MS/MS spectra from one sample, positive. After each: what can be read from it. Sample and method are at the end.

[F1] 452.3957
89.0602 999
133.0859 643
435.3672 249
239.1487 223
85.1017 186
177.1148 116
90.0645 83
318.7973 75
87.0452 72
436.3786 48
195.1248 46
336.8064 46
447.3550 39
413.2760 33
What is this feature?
Tentatively CCCCCCCCCCCCCCOCCOCCOCCOCCOCCO or a related isomer (C24H50O6, [M+NH4]+). Observed at 420 s.
Ranked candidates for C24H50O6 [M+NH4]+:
  54% CCCCCCCCCCCCCCOCCOCCOCCOCCOCCO
  46% none of these

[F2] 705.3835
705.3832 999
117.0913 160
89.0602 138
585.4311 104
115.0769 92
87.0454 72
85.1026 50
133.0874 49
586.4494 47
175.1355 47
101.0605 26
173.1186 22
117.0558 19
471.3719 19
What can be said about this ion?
Small ions: 117.0913 C6H13O2+, 89.0602 C4H9O2+. Formula: undetermined. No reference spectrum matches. Observed at 423 s.

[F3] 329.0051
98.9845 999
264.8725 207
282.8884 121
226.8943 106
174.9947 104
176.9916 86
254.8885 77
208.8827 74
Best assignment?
Likely inorganic or metal-containing ion. Observed at 489 s.

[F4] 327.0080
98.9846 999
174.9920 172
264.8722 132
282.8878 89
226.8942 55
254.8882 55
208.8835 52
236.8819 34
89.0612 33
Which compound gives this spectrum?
Tentative composition C9H19Cl3O4P+. The call may need more than this one scan. Observed at 491 s.

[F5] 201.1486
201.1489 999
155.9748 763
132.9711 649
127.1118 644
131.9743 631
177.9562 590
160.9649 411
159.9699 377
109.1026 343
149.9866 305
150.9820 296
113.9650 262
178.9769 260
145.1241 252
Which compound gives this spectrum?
Tentative composition C11H21O3+. Some main peaks are unassigned, so the spectrum may be mixed. Observed at 497 s.

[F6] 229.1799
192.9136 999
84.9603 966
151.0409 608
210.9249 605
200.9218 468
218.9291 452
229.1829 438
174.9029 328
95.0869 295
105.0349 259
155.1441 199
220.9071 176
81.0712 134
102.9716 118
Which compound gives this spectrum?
Tentative composition C13H25O3+. The call may need more than this one scan. Some main peaks are unassigned, so the spectrum may be mixed. Observed at 520 s.

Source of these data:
Listed for the study as a whole: Homo sapiens, environmental samples
Acquired on: Orbitrap (Q-Exactive)
Study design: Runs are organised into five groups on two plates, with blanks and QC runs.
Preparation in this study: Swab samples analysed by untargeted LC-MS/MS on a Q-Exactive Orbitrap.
Material: swab
